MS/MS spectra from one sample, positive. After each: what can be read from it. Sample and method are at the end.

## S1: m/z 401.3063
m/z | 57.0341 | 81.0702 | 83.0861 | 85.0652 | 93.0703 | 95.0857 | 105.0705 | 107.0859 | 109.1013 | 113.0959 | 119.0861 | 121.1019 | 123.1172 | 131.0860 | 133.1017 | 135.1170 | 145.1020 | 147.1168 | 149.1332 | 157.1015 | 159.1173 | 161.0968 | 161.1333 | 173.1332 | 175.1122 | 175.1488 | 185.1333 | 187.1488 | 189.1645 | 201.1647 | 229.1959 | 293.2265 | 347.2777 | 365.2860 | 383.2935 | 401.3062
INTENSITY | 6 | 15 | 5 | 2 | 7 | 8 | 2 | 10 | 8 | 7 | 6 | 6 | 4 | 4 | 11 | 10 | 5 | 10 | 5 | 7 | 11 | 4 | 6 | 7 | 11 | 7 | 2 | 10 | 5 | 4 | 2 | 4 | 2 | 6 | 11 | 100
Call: Best ion formula, uncertain: C26H41O3+. Class: Steroids and steroid derivatives. A better scan would help confirm this. Eluted at 6.3 min.
Peak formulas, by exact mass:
  m/z 401.3062 precursor
  m/z 383.2935 C26H39O2+
  m/z 229.1959 C17H25+
  m/z 201.1647 C15H21+
  m/z 189.1645 C14H21+
  m/z 187.1488 C14H19+
  m/z 185.1333 C14H17+
  m/z 175.1488 C13H19+
  m/z 175.1122 C12H15O+
  m/z 173.1332 C13H17+
  m/z 161.1333 C12H17+
  m/z 161.0968 C11H13O+
  m/z 159.1173 C12H15+
  m/z 157.1015 C12H13+
  m/z 149.1332 C11H17+
  m/z 147.1168 C11H15+
  m/z 145.1020 C11H13+
  m/z 135.1170 C10H15+
  m/z 133.1017 C10H13+
  m/z 131.0860 C10H11+
  m/z 123.1172 C9H15+
  m/z 121.1019 C9H13+
  m/z 119.0861 C9H11+
  m/z 113.0959 C7H13O+
  m/z 109.1013 C8H13+
  m/z 107.0859 C8H11+
  m/z 105.0705 C8H9+
  m/z 95.0857 C7H11+
  m/z 93.0703 C7H9+
  m/z 85.0652 C5H9O+
  m/z 83.0861 C6H11+
  m/z 81.0702 C6H9+
  m/z 57.0341 C3H5O+
Candidates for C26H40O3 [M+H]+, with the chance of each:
  CCC(=O)CCC(C)C1CCC2C3CCC4=CC(=O)CCC4(C)C3(O)CCC12C: 0.06
  CCC(=O)CCC(C)C1CCC2C3C(=O)C=C4CC(O)CCC4(C)C3CCC12C (in silico): 0.05
  something else: 0.89

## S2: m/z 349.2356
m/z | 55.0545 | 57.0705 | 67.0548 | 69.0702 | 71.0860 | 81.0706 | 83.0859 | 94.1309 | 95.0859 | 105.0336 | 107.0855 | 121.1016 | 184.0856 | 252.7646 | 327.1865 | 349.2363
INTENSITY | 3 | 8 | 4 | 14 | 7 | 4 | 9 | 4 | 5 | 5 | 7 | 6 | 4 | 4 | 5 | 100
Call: Best ion formula, uncertain: C19H34NaO4+. This ion alone may not settle the call. Eluted at 6.3 min.
Peak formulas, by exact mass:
  m/z 349.2363 precursor
  m/z 121.1016 C9H13+
  m/z 107.0855 C8H11+
  m/z 105.0336 C7H5O+
  m/z 95.0859 C7H11+
  m/z 83.0859 C6H11+
  m/z 81.0706 C6H9+
  m/z 71.0860 C5H11+
  m/z 69.0702 C5H9+
  m/z 67.0548 C5H7+
  m/z 57.0705 C4H9+
  m/z 55.0545 C4H7+

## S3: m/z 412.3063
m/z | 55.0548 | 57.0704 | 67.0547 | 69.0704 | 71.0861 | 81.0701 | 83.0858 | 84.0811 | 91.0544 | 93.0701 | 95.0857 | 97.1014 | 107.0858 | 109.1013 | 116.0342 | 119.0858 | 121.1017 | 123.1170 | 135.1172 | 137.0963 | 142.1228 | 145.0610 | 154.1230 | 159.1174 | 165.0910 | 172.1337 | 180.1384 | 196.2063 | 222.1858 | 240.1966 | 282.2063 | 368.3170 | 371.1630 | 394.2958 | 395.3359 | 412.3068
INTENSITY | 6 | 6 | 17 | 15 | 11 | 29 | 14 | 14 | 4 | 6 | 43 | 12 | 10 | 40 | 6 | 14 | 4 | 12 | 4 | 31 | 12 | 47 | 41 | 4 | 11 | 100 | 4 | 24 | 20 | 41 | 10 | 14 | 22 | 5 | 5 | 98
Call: Neutral losses: CO2 to 368.3170. Fragments with one fitting formula: 172.1337 C9H18NO2+, 154.1230 C9H16NO+, 145.0610 C5H9N2O3+, 142.1228 C8H16NO+, 137.0963 C9H13O+, 123.1170 C9H15+, 119.0858 C9H11+, 116.0342 C4H6NO3+, 109.1013 C8H13+, 107.0858 C8H11+, 97.1014 C7H13+, 95.0857 C7H11+, 93.0701 C7H9+, 84.0811 C5H10N+, 83.0858 C6H11+, 81.0701 C6H9+, 71.0861 C5H11+, 69.0704 C5H9+, 67.0547 C5H7+, 57.0704 C4H9+, 55.0548 C4H7+. Eluted at 6.3 min.

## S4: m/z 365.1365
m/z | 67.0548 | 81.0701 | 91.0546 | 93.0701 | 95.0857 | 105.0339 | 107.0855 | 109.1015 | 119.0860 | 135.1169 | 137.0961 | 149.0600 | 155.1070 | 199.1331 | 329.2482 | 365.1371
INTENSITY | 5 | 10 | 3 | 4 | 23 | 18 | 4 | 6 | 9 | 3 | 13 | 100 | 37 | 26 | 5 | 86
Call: Best ion formula, uncertain: C20H22NaO5+. A better scan would help confirm this. Eluted at 6.2 min.
Peak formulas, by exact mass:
  m/z 365.1371 precursor
  m/z 155.1070 C9H15O2+
  m/z 149.0600 C9H9O2+
  m/z 137.0961 C9H13O+
  m/z 119.0860 C9H11+
  m/z 109.1015 C8H13+
  m/z 105.0339 C7H5O+
  m/z 95.0857 C7H11+
  m/z 81.0701 C6H9+
  m/z 67.0548 C5H7+

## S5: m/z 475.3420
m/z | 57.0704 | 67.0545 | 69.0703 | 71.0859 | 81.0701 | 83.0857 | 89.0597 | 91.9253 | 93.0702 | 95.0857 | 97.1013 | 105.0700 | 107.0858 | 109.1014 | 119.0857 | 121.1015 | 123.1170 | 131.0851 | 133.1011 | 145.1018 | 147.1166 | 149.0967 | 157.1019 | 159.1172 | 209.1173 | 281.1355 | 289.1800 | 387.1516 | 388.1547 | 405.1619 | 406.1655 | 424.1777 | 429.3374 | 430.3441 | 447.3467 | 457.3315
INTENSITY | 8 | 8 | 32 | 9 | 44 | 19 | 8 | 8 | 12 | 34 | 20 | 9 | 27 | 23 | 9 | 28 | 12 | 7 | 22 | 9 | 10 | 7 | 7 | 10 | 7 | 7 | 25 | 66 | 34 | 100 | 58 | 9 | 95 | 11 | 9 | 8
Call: Ion formula C29H47O5+; adduct and structure open. Eluted at 6.1 min.
Peak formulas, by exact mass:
  m/z 457.3315 C29H45O4+
  m/z 447.3467 C28H47O4+
  m/z 430.3441 C28H46O3+•
  m/z 429.3374 C28H45O3+
  m/z 289.1800 C18H25O3+
  m/z 209.1173 C12H17O3+
  m/z 159.1172 C12H15+
  m/z 157.1019 C12H13+
  m/z 149.0967 C10H13O+
  m/z 147.1166 C11H15+
  m/z 145.1018 C11H13+
  m/z 133.1011 C10H13+
  m/z 131.0851 C10H11+
  m/z 123.1170 C9H15+
  m/z 121.1015 C9H13+
  m/z 119.0857 C9H11+
  m/z 109.1014 C8H13+
  m/z 107.0858 C8H11+
  m/z 105.0700 C8H9+
  m/z 97.1013 C7H13+
  m/z 95.0857 C7H11+
  m/z 93.0702 C7H9+
  m/z 83.0857 C6H11+
  m/z 81.0701 C6H9+
  m/z 71.0859 C5H11+
  m/z 69.0703 C5H9+
  m/z 67.0545 C5H7+
  m/z 57.0704 C4H9+

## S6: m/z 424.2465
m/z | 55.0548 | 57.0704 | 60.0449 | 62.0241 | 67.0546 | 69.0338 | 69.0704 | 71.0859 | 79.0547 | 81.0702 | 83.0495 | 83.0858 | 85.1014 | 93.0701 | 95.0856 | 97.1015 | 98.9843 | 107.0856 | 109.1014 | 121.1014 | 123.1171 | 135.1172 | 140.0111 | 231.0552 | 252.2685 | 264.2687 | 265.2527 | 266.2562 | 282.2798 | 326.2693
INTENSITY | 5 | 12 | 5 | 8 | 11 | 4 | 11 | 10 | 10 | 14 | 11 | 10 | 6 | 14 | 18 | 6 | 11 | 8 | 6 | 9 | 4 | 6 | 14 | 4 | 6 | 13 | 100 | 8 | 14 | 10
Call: Tentative formulas, best first: C19H39NO7P+, score 0.64. If right, neutral C19H38NO7P, [M+H]+. If C19H39NO7P+: fragment formulas: 326.2693 C19H36NO3+, 282.2798 C18H36NO+, 265.2527 C18H33O+, 264.2687 C18H34N+, 252.2685 C17H34N+, 140.0111 C2H7NO4P+, 135.1172 C10H15+, 123.1171 C9H15+, 121.1014 C9H13+, 109.1014 C8H13+, 107.0856 C8H11+, 98.9843 H4O4P+, 97.1015 C7H13+, 95.0856 C7H11+, 93.0701 C7H9+, 85.1014 C6H13+, 83.0858 C6H11+, 83.0495 C5H7O+, 81.0702 C6H9+, 79.0547 C6H7+, 71.0859 C5H11+, 69.0704 C5H9+, 69.0338 C4H5O+, 67.0546 C5H7+, 62.0241 CH4NO2+, 60.0449 C2H6NO+, 57.0704 C4H9+, 55.0548 C4H7+. Eluted at 6.1 min.

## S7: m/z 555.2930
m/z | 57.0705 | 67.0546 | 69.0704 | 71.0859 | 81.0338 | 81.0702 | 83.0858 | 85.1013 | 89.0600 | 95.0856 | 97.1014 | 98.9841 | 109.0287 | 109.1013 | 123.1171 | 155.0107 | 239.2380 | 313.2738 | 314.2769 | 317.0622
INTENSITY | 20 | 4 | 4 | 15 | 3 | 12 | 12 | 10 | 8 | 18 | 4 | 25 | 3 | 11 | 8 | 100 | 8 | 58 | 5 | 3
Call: Likely the lipid LPI 16:0 (C25H49O12P, [M+H-H2O]+). Eluted at 6.1 min.
Peak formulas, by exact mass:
  m/z 313.2738 C19H37O3+
  m/z 239.2380 C16H31O+
  m/z 155.0107 C3H8O5P+
  m/z 123.1171 C9H15+
  m/z 109.1013 C8H13+
  m/z 98.9841 H4O4P+
  m/z 97.1014 C7H13+
  m/z 95.0856 C7H11+
  m/z 89.0600 C4H9O2+
  m/z 85.1013 C6H13+
  m/z 83.0858 C6H11+
  m/z 81.0702 C6H9+
  m/z 71.0859 C5H11+
  m/z 67.0546 C5H7+
  m/z 57.0705 C4H9+

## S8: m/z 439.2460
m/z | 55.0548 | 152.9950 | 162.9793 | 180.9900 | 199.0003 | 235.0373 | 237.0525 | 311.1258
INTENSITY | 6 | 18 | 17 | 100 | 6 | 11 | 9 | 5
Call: Ion C20H40O8P+, likely [M+H]+ of C20H39O8P; structure open. Eluted at 6.1 min.
Peak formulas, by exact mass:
  m/z 311.1258 C12H24O7P+
  m/z 237.0525 C8H14O6P+
  m/z 235.0373 C8H12O6P+
  m/z 199.0003 C4H8O7P+
  m/z 180.9900 C4H6O6P+
  m/z 162.9793 C4H4O5P+
  m/z 152.9950 C3H6O5P+
  m/z 55.0548 C4H7+
Candidates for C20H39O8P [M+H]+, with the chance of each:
  CCCCOC(=O)C(CC(=O)OCCCCO)P(=O)(OCCCC)OCCCC (in silico): 0.12
  CCCCOC(=O)C(CC(=O)OCC(O)CC)P(=O)(OCCCC)OCCCC (in silico): 0.03
  something else: 0.85

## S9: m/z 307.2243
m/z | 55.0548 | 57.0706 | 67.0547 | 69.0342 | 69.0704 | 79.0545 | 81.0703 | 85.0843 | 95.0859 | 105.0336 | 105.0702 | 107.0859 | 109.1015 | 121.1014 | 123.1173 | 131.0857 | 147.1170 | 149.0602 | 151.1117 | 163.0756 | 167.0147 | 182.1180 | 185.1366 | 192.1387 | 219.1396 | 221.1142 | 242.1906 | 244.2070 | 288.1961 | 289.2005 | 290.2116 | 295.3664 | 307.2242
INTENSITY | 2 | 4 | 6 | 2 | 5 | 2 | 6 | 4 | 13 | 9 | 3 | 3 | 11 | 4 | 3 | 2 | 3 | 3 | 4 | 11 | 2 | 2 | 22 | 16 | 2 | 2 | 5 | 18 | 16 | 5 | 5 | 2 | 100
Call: Best ion formula, uncertain: C17H32NaO3+. This ion alone may not settle the call. Eluted at 6.3 min.

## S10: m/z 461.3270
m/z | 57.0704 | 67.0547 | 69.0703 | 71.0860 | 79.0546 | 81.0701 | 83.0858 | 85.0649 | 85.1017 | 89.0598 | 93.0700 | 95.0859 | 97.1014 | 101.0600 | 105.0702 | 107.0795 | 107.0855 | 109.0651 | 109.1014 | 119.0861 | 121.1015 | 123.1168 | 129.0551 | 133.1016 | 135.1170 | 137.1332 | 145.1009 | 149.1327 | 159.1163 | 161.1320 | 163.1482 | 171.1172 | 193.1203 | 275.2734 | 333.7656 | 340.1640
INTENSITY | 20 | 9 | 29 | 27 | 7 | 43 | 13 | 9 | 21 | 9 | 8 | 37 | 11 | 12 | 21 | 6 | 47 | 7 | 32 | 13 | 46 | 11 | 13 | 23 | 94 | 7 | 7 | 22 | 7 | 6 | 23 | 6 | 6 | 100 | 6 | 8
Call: Tentative formulas, best first: C28H45O5+, score 0.90. If C28H45O5+: assigned ions: 275.2734 C20H35+, 171.1172 C13H15+, 163.1482 C12H19+, 161.1320 C12H17+, 159.1163 C12H15+, 149.1327 C11H17+, 145.1009 C11H13+, 137.1332 C10H17+, 135.1170 C10H15+, 133.1016 C10H13+, 129.0551 C6H9O3+, 123.1168 C9H15+, 121.1015 C9H13+, 119.0861 C9H11+, 109.1014 C8H13+, 109.0651 C7H9O+, 107.0855 C8H11+, 105.0702 C8H9+, 101.0600 C5H9O2+, 97.1014 C7H13+, 95.0859 C7H11+, 93.0700 C7H9+, 85.1017 C6H13+, 85.0649 C5H9O+, 83.0858 C6H11+, 81.0701 C6H9+, 79.0546 C6H7+, 71.0860 C5H11+, 69.0703 C5H9+, 67.0547 C5H7+, 57.0704 C4H9+. Eluted at 6.2 min.

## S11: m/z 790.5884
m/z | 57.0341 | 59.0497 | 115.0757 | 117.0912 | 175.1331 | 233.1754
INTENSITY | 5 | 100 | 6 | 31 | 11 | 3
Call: [M+NH4]+ of C39H80O14, probably CC(O)COC(C)COC(C)COC(C)COC(C)COC(C)COC(C)COC(C)COC(C)COC(C)COC(C)COC(C)COC(C)CO. Class: Organooxygen compounds. Eluted at 6.1 min.
Peak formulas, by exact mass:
  m/z 175.1331 C9H19O3+
  m/z 117.0912 C6H13O2+
  m/z 115.0757 C6H11O2+
  m/z 59.0497 C3H7O+
  m/z 57.0341 C3H5O+
Candidates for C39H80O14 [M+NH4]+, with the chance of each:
  CC(O)COC(C)COC(C)COC(C)COC(C)COC(C)COC(C)COC(C)COC(C)COC(C)COC(C)COC(C)COC(C)CO: 0.77
  something else: 0.23

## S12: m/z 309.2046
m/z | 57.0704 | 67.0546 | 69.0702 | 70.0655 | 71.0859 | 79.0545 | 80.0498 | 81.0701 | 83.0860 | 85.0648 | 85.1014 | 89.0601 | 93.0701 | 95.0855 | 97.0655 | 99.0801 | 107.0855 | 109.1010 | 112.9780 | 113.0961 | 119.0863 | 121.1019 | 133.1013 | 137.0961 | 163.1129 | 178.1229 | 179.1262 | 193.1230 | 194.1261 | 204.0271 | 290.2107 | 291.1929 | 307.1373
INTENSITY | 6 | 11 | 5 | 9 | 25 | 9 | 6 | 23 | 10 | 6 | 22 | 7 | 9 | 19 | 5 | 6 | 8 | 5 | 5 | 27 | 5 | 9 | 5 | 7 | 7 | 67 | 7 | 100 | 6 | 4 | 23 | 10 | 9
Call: Fragments with one fitting formula: 137.0961 C9H13O+, 133.1013 C10H13+, 113.0961 C7H13O+, 109.1010 C8H13+, 107.0855 C8H11+, 95.0855 C7H11+, 93.0701 C7H9+, 89.0601 C4H9O2+, 85.1014 C6H13+, 85.0648 C5H9O+, 83.0860 C6H11+, 81.0701 C6H9+, 80.0498 C5H6N+, 79.0545 C6H7+, 71.0859 C5H11+, 70.0655 C4H8N+, 67.0546 C5H7+, 57.0704 C4H9+. Eluted at 6.2 min.

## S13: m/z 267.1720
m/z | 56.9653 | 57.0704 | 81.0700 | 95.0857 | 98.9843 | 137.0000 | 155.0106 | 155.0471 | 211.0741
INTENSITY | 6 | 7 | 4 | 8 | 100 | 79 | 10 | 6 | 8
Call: Tentatively Tributyl phosphate, CCCCOP(=O)(OCCCC)OCCCC (C12H27O4P, [M+H]+). Class: Organic phosphoric acids and derivatives. Eluted at 6.2 min.
Peak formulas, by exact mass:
  m/z 155.0471 C4H12O4P+
  m/z 98.9843 H4O4P+
  m/z 95.0857 C7H11+
  m/z 57.0704 C4H9+
Candidates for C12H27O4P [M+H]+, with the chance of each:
  Tributyl phosphate, CCCCOP(=O)(OCCCC)OCCCC: 0.55
  Triisobutyl phosphate, CC(C)COP(=O)(OCC(C)C)OCC(C)C: 0.05
  something else: 0.40

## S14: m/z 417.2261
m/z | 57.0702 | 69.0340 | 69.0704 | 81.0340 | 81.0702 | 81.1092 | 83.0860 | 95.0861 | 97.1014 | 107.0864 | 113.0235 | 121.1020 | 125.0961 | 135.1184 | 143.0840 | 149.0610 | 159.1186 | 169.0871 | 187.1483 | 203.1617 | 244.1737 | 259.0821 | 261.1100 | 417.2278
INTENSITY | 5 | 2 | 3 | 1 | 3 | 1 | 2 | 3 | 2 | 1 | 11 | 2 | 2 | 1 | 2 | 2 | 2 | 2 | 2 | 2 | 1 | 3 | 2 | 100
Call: Best ion formula, uncertain: C22H34NaO6+. A better scan would help confirm this. Eluted at 6.3 min.
Peak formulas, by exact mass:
  m/z 417.2278 precursor
  m/z 261.1100 C13H18NaO4+
  m/z 187.1483 C14H19+
  m/z 169.0871 C9H13O3+
  m/z 125.0961 C8H13O+
  m/z 121.1020 C9H13+
  m/z 113.0235 C5H5O3+
  m/z 107.0864 C8H11+
  m/z 97.1014 C7H13+
  m/z 95.0861 C7H11+
  m/z 83.0860 C6H11+
  m/z 81.0702 C6H9+
  m/z 81.0340 C5H5O+
  m/z 69.0704 C5H9+
  m/z 69.0340 C4H5O+
  m/z 57.0702 C4H9+

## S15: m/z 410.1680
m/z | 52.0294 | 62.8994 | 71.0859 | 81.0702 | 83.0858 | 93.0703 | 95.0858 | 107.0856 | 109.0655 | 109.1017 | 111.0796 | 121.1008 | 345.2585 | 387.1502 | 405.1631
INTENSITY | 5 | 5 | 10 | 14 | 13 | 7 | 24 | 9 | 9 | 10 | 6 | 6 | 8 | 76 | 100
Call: Fragments with one fitting formula: 121.1008 C9H13+, 109.1017 C8H13+, 109.0655 C7H9O+, 107.0856 C8H11+, 95.0858 C7H11+, 93.0703 C7H9+, 83.0858 C6H11+, 81.0702 C6H9+, 71.0859 C5H11+. Eluted at 6.1 min.

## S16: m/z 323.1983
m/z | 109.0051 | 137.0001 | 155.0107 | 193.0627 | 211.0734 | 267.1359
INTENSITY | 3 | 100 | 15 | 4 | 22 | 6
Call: [M+H]+ of C15H31O5P, probably butyl 3-dibutoxyphosphorylpropanoate, CCCCOC(=O)CCP(=O)(OCCCC)OCCCC. Eluted at 6.2 min.
Peak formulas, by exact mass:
  m/z 267.1359 C11H24O5P+
  m/z 211.0734 C7H16O5P+
  m/z 155.0107 C3H8O5P+
  m/z 137.0001 C3H6O4P+
Candidates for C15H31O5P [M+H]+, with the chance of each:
  butyl 3-dibutoxyphosphorylpropanoate, CCCCOC(=O)CCP(=O)(OCCCC)OCCCC: 0.73
  something else: 0.27

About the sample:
Sample origin: Homo sapiens
MS platform: Q Exactive
Study design: Study assesses how swabs used for collecting fecal samples affect LC-MS metabolomics. Swab types S1, S2 and S3 were extracted with water, ethanol or methanol at different concentrations, alongside swab-free blanks and fecal dilution series.
Run details: extract: 50% methanol; material: feces; method: C18 RP-UHPLC Q Exactive positive; swab type: S3
Project: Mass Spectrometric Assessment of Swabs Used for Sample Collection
